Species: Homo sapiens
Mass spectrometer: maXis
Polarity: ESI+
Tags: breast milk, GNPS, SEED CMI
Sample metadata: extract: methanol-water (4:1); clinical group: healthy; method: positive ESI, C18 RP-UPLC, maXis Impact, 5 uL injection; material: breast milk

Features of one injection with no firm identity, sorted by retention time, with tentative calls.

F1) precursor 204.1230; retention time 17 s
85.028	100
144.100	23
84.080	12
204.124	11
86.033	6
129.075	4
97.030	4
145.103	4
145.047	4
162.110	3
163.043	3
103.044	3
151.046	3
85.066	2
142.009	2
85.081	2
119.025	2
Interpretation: [M]+ of C9H18NO4; best candidate, uncertain: Acetylcarnitine, CC(=O)OC(CC(=O)O)C[N+](C)(C)C. A better scan would help confirm this. Estimated probability 0.54.
Peaks:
  m/z 84.080 C5H10N+
  m/z 85.028 C4H5O2+
  m/z 204.124 C9H18NO4+ precursor
Candidates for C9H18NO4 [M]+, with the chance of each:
  Acetylcarnitine, CC(=O)OC(CC(=O)O)C[N+](C)(C)C, p=54%
  not listed, p=46%

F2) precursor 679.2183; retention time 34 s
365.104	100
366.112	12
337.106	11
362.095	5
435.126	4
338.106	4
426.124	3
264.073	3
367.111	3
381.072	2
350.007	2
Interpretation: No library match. Ranked ion formulas (unconfirmed): C27H39N2O18+, score 0.30.

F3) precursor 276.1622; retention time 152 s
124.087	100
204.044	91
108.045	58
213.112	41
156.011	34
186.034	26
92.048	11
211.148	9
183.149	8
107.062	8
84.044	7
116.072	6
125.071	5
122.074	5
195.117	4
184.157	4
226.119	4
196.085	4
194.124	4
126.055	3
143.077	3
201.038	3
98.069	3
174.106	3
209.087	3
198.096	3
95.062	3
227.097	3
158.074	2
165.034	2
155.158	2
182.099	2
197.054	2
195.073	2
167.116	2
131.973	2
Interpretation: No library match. No confident formula. Fragments with one fitting formula: 84.044 C4H6NO+.

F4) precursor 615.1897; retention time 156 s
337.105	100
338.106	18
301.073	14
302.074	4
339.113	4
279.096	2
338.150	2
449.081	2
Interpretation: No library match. No confident formula.

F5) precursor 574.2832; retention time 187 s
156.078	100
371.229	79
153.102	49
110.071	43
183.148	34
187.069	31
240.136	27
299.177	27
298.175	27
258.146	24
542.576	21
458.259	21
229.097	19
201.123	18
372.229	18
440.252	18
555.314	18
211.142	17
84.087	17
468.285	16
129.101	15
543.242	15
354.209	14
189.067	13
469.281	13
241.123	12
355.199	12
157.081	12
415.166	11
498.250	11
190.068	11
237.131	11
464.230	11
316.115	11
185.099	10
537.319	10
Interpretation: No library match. No confident formula. Neutral losses: CH5N to 543.242. Fragments with one fitting formula: 110.071 C5H8N3+. Possible markers: 110.071 (histidine immonium).

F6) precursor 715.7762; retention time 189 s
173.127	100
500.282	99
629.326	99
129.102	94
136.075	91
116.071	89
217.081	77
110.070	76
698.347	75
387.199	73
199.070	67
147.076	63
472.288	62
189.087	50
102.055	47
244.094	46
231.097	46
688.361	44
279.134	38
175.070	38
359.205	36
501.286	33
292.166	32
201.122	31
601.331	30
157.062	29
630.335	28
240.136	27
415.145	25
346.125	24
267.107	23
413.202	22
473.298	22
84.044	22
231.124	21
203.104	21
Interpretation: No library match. No confident formula. Fragments with one fitting formula: 147.076 C5H11N2O3+, 102.055 C4H8NO2+, 84.044 C4H6NO+. Possible markers: 84.044 (glutamate or glutamine fragment).

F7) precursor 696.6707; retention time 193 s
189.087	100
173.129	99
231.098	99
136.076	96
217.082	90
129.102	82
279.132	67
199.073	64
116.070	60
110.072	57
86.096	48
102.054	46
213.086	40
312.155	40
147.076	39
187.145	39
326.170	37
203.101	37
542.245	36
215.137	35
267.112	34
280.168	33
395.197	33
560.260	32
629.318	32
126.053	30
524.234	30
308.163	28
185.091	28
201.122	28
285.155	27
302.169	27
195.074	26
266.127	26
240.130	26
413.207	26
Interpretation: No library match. No confident formula. Fragments with one fitting formula: 147.076 C5H11N2O3+, 136.076 C8H10NO+, 116.070 C5H10NO2+, 102.054 C4H8NO2+, 86.096 C5H12N+. Possible markers: 136.076 (tyrosine immonium), 86.096 (leucine or isoleucine immonium).

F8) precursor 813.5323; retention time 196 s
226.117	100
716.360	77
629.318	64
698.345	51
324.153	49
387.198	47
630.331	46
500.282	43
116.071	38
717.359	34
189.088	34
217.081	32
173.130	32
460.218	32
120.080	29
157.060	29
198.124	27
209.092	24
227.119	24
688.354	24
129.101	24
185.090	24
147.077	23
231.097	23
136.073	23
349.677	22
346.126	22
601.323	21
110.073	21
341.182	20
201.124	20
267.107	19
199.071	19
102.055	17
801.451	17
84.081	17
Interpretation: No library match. No confident formula. Fragments with one fitting formula: 157.060 C6H9N2O3+, 120.080 C8H10N+, 102.055 C4H8NO2+, 84.081 C5H10N+. Possible markers: 120.080 (phenylalanine immonium), 84.081 (lysine or pipecolate immonium).

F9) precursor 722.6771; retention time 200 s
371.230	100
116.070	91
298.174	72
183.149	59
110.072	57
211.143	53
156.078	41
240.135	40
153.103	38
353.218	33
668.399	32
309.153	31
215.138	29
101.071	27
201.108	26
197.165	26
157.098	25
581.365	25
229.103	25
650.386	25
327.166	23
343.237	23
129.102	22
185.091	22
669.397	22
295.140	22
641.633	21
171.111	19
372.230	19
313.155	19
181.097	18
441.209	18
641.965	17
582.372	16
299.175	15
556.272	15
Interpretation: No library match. No confident formula. Fragments with one fitting formula: 153.103 C8H13N2O+, 116.070 C5H10NO2+, 101.071 C4H9N2O+.

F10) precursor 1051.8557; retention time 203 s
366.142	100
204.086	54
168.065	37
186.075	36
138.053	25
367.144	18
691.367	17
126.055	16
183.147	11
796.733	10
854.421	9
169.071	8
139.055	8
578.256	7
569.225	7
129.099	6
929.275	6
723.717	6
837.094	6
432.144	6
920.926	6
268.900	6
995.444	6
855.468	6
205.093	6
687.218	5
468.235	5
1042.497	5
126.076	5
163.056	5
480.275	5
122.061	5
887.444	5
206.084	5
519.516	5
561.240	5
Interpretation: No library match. No confident formula. Fragments with one fitting formula: 168.065 C8H10NO3+, 126.055 C6H8NO2+.

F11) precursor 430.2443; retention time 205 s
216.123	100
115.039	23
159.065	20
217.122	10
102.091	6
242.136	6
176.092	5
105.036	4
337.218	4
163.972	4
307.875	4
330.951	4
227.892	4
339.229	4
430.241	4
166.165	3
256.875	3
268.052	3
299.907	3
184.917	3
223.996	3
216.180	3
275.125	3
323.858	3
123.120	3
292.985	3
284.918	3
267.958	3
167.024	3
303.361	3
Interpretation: Likely COC(=O)CCC(=O)OCCN1C(C)(C)CC(OC(=O)CCC(=O)OC)CC1(C)C (C21H35NO8, [M+H]+). Estimated probability 0.75.
Peaks:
  m/z 102.091 C5H12NO+
  m/z 115.039 C5H7O3+ (piece *C(=O)CCC(=O)OC)
  m/z 159.065 C7H11O4+ (piece *CCOC(=O)CCC(=O)OC)
  m/z 176.092 C7H14NO4+
  m/z 216.123 C10H18NO4+
  m/z 217.122 C14H17O2+
  m/z 430.241 C21H36NO8+ precursor
Candidates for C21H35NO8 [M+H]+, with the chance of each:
  COC(=O)CCC(=O)OCCN1C(C)(C)CC(OC(=O)CCC(=O)OC)CC1(C)C, p=75%
  not listed, p=25%

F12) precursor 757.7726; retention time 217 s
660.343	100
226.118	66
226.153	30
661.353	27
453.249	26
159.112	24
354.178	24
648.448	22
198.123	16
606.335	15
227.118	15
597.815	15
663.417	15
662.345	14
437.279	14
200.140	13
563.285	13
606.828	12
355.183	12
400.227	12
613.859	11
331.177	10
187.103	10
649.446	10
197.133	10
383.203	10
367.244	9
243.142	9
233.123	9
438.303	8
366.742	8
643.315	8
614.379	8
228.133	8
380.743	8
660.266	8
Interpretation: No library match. No confident formula.

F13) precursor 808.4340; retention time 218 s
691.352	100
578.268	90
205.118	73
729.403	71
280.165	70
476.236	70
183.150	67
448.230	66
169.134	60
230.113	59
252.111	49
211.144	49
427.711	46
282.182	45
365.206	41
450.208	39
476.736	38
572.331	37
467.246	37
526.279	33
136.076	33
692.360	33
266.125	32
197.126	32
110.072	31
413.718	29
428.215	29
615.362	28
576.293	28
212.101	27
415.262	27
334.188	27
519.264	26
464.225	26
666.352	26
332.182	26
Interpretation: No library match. No confident formula. Fragments with one fitting formula: 169.134 C9H17N2O+, 136.076 C8H10NO+. Possible markers: 136.076 (tyrosine immonium).

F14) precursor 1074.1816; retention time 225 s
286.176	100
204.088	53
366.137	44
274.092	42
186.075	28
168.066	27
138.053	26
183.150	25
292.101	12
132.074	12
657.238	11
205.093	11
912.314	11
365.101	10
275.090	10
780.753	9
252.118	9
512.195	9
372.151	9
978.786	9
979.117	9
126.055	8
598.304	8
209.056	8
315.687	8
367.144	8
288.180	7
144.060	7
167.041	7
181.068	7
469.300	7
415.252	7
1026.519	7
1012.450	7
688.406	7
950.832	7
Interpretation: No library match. No confident formula. Fragments with one fitting formula: 168.066 C8H10NO3+, 126.055 C6H8NO2+.

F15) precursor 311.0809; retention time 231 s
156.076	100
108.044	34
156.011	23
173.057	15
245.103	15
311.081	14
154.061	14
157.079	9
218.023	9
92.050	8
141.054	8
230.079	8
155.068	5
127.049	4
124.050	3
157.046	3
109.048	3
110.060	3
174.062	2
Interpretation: Likely Sulfadimethoxine, COc1cc(NS(=O)(=O)c2ccc(N)cc2)nc(OC)n1 (C12H14N4O4S, [M+H]+). Estimated probability 0.78.
Peaks:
  m/z 92.050 C6H6N+ (piece *c1ccc(N)cc1)
  m/z 108.044 C6H6NO+
  m/z 127.049 C5H7N2O2+
  m/z 154.061 C6H8N3O2+ (piece *Nc1cc(OC)nc(OC)n1)
  m/z 156.011 C6H6NO2S+ (piece *S(=O)(=O)c1ccc(N)cc1)
  m/z 156.076 C6H10N3O2+ (piece *Nc1cc(OC)nc(OC)n1)
  m/z 173.057 C9H7N3O+•
  m/z 218.023 C6H8N3O4S+ (piece *S(=O)(=O)Nc1cc(OC)nc(OC)n1)
  m/z 245.103 C12H13N4O2+ (H2O2S lost)
  m/z 311.081 C12H15N4O4S+ precursor
Candidates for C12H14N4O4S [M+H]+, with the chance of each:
  Sulfadimethoxine, COc1cc(NS(=O)(=O)c2ccc(N)cc2)nc(OC)n1, p=78%
  sulphamoprine, COc1cc(OC)nc(NS(=O)(=O)c2ccc(N)cc2)n1, p=9%
  Sulfadoxine, COc1ncnc(NS(=O)(=O)c2ccc(N)cc2)c1OC, p=5%
  not listed, p=8%

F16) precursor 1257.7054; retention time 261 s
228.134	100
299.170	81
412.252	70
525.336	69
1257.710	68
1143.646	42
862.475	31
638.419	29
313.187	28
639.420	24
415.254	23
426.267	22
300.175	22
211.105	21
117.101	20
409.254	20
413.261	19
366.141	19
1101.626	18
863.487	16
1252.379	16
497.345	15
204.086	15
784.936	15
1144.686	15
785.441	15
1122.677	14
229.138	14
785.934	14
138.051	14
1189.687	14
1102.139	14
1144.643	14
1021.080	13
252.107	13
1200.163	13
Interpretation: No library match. No confident formula. Fragments with one fitting formula: 117.101 C5H13N2O+.
